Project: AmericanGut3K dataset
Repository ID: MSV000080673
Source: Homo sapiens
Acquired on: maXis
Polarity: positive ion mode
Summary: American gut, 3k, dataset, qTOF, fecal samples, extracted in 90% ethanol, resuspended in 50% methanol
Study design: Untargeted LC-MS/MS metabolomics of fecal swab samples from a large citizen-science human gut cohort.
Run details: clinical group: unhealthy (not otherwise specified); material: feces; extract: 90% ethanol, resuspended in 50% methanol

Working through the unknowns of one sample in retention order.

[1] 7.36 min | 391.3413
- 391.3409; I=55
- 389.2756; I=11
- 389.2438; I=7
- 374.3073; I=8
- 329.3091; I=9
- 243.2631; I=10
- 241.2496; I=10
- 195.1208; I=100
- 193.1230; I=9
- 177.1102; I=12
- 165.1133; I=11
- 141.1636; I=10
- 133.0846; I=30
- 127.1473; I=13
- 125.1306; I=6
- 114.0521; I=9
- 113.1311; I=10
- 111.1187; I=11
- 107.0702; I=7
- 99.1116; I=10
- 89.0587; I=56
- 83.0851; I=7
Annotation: Tentative composition C22H47O5+. This scan alone may not settle the call.

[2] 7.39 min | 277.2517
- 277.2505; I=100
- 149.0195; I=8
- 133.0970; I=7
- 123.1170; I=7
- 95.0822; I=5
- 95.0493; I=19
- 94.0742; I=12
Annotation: Tentative composition C19H33O+. This scan alone may not settle the call.

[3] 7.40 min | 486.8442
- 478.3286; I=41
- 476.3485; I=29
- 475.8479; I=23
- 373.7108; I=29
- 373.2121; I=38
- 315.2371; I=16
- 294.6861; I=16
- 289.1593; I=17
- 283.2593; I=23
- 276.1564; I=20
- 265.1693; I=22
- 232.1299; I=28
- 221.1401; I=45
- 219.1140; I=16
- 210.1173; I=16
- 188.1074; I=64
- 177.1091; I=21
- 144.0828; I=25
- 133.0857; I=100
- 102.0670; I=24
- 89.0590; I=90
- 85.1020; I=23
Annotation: Small ions: 89.0590 C4H9O2+, 85.1020 C6H13+. Formula: undetermined. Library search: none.

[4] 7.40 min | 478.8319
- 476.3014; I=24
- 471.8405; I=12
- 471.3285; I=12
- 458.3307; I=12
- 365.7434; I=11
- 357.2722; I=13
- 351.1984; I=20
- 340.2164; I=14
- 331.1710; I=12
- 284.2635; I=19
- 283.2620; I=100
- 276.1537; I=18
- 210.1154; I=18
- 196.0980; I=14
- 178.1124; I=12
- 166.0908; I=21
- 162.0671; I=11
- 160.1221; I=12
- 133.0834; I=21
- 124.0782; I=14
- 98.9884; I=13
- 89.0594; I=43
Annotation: Small ions: 89.0594 C4H9O2+. Formula: undetermined. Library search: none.

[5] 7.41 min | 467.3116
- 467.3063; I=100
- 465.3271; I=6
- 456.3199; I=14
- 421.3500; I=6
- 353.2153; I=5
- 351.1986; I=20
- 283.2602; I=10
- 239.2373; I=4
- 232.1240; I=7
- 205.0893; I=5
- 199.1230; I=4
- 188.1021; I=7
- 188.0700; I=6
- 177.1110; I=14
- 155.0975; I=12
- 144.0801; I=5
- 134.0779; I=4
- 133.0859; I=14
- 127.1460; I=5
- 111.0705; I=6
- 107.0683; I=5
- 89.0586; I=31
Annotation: Small ions: 144.0801 C10H10N+, 133.0859 C6H13O3+, 89.0586 C4H9O2+. Formula: undetermined. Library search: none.

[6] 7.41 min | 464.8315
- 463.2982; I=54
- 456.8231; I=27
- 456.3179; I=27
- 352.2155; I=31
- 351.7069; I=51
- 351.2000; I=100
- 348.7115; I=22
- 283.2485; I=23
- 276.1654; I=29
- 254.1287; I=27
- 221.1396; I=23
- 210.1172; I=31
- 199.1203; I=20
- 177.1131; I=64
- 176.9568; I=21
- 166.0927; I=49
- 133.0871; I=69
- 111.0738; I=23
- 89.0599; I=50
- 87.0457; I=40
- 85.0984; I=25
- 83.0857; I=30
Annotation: Small ions: 89.0599 C4H9O2+, 83.0857 C6H11+. Formula: undetermined. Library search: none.

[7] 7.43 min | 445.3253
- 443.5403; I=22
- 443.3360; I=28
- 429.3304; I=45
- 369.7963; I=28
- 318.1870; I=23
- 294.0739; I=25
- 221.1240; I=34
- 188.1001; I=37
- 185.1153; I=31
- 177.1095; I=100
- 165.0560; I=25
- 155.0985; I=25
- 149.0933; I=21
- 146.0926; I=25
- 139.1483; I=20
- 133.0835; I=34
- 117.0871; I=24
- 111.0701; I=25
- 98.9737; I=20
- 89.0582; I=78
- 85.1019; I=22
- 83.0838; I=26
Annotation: Small ions: 139.1483 C10H19+, 85.1019 C6H13+. Formula: undetermined. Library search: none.

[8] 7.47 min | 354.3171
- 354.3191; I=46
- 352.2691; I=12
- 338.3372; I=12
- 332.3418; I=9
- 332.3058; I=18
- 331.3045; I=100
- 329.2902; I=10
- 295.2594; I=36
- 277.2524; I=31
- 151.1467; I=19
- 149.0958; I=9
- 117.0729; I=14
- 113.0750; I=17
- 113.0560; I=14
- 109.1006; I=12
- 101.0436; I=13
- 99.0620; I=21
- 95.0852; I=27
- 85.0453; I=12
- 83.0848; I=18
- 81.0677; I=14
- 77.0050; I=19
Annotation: Small ions: 109.1006 C8H13+, 95.0852 C7H11+, 83.0848 C6H11+. Formula: undetermined. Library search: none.

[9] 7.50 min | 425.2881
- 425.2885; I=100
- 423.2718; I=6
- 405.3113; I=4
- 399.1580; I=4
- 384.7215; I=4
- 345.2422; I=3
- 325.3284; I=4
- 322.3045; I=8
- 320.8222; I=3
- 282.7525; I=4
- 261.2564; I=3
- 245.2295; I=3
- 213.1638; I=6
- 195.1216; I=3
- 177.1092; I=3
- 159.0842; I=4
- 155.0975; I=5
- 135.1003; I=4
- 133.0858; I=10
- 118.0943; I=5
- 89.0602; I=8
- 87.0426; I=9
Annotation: Tentative composition C22H42NaO6+. This scan alone may not settle the call.

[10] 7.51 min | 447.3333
- 445.7975; I=11
- 445.2519; I=9
- 444.3973; I=3
- 407.7638; I=3
- 339.3400; I=3
- 285.2661; I=5
- 284.2652; I=20
- 283.2609; I=100 = C18H35O2+ (loss of C6H12O5)
- 277.0689; I=3
- 265.9856; I=6
- 265.2536; I=3
- 239.1619; I=4
- 232.2684; I=6
- 209.1023; I=4 = C8H17O6+
- 191.0919; I=4 = C8H15O5+
- 184.9893; I=3
- 133.0835; I=5
- 123.0762; I=4
- 111.0767; I=4
- 108.0859; I=4
- 103.0743; I=5 = C5H11O2+
- 98.9836; I=6
Annotation: Tentatively 2-[2-[2-(2-hexadecanoyloxyethoxy)ethoxy]ethoxy]acetic acid, CCCCCCCCCCCCCCCC(=O)OCCOCCOCCOCC(=O)O or a related isomer (C24H46O7, [M+H]+).
Ranked candidates for C24H46O7 [M+H]+: 0.61 2-[2-[2-(2-hexadecanoyloxyethoxy)ethoxy]ethoxy]acetic acid, CCCCCCCCCCCCCCCC(=O)OCCOCCOCCOCC(=O)O; 0.08 CCCCCCCCCCCCCCCC(=O)OCCOCC(O)C1OCC(O)C1O; 0.31 other

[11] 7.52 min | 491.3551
- 453.3030; I=4
- 419.2325; I=3
- 387.3778; I=5
- 291.2646; I=3
- 284.2650; I=22
- 284.1685; I=4
- 283.2619; I=100 = C18H35O2+
- 281.9753; I=4
- 243.2018; I=3
- 239.2433; I=5
- 229.0002; I=3
- 179.0811; I=5
- 177.1084; I=12
- 165.0898; I=3
- 149.1279; I=4
- 137.0984; I=3
- 133.0814; I=7
- 127.1495; I=4
- 117.0906; I=3
- 93.0695; I=5 = C7H9+
- 89.0622; I=6
- 81.0674; I=3
Annotation: Tentatively CCCCCCCCCCCCCCCC(=O)OCCOCCOCCOCCOCC(=O)O or a related isomer (C26H50O8, [M+H]+). This scan alone may not settle the call.
Ranked candidates for C26H50O8 [M+H]+: 0.64 CCCCCCCCCCCCCCCC(=O)OCCOCCOCCOCCOCC(=O)O; 0.36 other

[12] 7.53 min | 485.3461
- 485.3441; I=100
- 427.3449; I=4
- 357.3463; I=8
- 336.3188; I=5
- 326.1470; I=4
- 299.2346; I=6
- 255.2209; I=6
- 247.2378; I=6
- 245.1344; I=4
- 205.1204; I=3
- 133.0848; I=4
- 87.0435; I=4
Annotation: Tentative composition C27H49O7+. This scan alone may not settle the call.

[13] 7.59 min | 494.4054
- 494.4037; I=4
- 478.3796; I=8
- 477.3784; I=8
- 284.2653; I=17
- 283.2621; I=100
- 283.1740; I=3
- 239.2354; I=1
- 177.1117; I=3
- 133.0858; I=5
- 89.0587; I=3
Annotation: Ion formula C26H56NO7+; adduct and structure open. Some main peaks are unassigned, so the spectrum may be mixed.

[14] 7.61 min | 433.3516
- 433.3489; I=2 = precursor
- 419.3317; I=1
- 285.2723; I=2
- 284.2648; I=19
- 283.2625; I=100 = C18H35O2+ (loss of C6H14O4)
- 195.1192; I=2
- 177.1120; I=2
- 133.0858; I=2
- 98.9839; I=11
- 83.0834; I=2
Annotation: Likely 2-[2-[2-(2-hydroxyethoxy)ethoxy]ethoxy]ethyl hexadecanoate, CCCCCCCCCCCCCCCC(=O)OCCOCCOCCOCCO or a close isomer (C24H48O6, [M+H]+).
Ranked candidates for C24H48O6 [M+H]+: 0.80 2-[2-[2-(2-hydroxyethoxy)ethoxy]ethoxy]ethyl hexadecanoate, CCCCCCCCCCCCCCCC(=O)OCCOCCOCCOCCO; 0.20 other

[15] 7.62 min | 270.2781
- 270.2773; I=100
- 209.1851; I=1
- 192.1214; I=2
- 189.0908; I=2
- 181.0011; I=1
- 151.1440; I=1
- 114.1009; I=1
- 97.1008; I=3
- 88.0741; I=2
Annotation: Tentative composition C17H36NO+.

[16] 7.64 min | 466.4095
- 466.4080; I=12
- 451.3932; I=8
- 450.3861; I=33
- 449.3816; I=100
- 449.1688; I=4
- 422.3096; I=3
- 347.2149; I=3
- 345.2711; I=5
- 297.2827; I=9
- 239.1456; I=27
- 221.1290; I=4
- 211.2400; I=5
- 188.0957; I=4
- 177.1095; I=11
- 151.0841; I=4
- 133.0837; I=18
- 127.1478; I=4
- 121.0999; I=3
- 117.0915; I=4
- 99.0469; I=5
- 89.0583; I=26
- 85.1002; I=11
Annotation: Tentative composition C25H56NO6+. Another ion of the same compound would help confirm this.

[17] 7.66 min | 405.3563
- 405.3574; I=56 = precursor
- 403.6643; I=5
- 403.2916; I=5
- 317.2961; I=5
- 299.2869; I=8
- 285.7039; I=6
- 284.2664; I=24
- 283.2612; I=97
- 211.2435; I=5
- 196.1305; I=10
- 195.1230; I=100 = C8H19O5+
- 195.0803; I=6
- 177.1113; I=33
- 169.1242; I=7
- 152.1048; I=7
- 133.0849; I=54
- 127.1470; I=9 = C9H19+
- 111.1130; I=6
- 91.0519; I=8
- 89.0594; I=32
- 87.0440; I=8 = C4H7O2+
- 85.0999; I=14
Annotation: Likely formula C23H48O5 ([M+H]+, ion C23H49O5+). This scan alone may not settle the call.
Ranked candidates for C23H48O5 [M+H]+: 0.37 2-[2-[2-(2-pentadecoxyethoxy)ethoxy]ethoxy]ethanol, CCCCCCCCCCCCCCCOCCOCCOCCOCCO; 0.03 CC(C)CCCC(C)CCCC(C)CCOCCOCCOCCOCCO; 0.60 other

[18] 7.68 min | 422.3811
- 407.3569; I=12
- 406.3589; I=25
- 405.3566; I=100 = C23H49O5+ (loss of NH3)
- 391.2646; I=6
- 379.9704; I=8
- 362.3293; I=8
- 344.2296; I=6
- 343.3157; I=7
- 307.2623; I=6
- 305.2686; I=9 = C17H37O4+ (loss of C6H15NO)
- 283.2440; I=7
- 211.2384; I=9
- 196.1321; I=15
- 195.1218; I=53 = C8H19O5+
- 151.1435; I=7
- 151.0897; I=7
- 133.0977; I=9
- 111.0406; I=7
- 109.1032; I=9
- 89.0559; I=14
- 87.0413; I=10
- 85.1002; I=6 = C6H13+
Annotation: Tentative composition C23H52NO5+. This scan alone may not settle the call.
Ranked candidates for C23H48O5 [M+NH4]+: 0.24 2-[2-[2-(2-pentadecoxyethoxy)ethoxy]ethoxy]ethanol, CCCCCCCCCCCCCCCOCCOCCOCCOCCO; 0.76 other

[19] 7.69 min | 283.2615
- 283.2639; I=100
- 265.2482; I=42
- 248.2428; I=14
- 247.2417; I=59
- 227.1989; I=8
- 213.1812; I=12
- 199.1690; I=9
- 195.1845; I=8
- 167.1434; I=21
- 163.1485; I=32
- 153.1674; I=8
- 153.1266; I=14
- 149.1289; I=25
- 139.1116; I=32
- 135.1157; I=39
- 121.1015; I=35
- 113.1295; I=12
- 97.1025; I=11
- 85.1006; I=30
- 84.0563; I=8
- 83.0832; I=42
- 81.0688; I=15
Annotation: Ion formula C18H35O2+; adduct and structure open.

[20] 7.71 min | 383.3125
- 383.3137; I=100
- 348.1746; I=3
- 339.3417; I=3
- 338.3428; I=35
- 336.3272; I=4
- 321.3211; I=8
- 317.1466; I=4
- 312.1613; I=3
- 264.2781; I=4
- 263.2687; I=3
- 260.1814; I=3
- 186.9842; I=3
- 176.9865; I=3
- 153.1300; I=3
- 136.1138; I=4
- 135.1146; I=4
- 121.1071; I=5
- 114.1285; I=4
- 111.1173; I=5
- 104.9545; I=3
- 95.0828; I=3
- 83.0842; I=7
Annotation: Tentative composition C21H44NaO4+. Another ion of the same compound would help confirm this.

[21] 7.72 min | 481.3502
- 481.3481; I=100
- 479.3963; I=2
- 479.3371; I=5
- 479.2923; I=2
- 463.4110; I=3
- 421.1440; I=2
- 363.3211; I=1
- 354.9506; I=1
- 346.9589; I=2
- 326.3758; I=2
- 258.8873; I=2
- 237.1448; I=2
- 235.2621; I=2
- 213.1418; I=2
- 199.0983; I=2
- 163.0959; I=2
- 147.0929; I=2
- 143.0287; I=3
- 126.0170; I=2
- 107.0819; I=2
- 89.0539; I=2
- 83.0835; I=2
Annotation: Tentative composition C26H50NaO6+. Another ion of the same compound would help confirm this.

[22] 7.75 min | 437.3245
- 437.3225; I=100 = precursor
- 435.3173; I=10
- 430.3268; I=5
- 421.3177; I=6
- 419.3763; I=8
- 395.2320; I=7
- 392.4052; I=4
- 378.1853; I=4
- 356.7954; I=3
- 343.2477; I=4 = C19H35O5+ (loss of C5H11Na)
- 329.8203; I=4
- 319.1897; I=3
- 310.2811; I=4
- 297.2721; I=4
- 295.0784; I=5
- 262.2593; I=4
- 179.9996; I=4
- 161.0987; I=5
- 147.0465; I=5
- 99.1158; I=4
- 98.9832; I=99
- 83.0847; I=5 = C6H11+
Annotation: Tentatively 2-[2-(2-hydroxyethoxy)ethoxy]ethyl (Z)-octadec-9-enoate, CCCCCCCCC=CCCCCCCCC(=O)OCCOCCOCCO or a related isomer (C24H46O5, [M+Na]+). Another ion of the same compound would help confirm this.
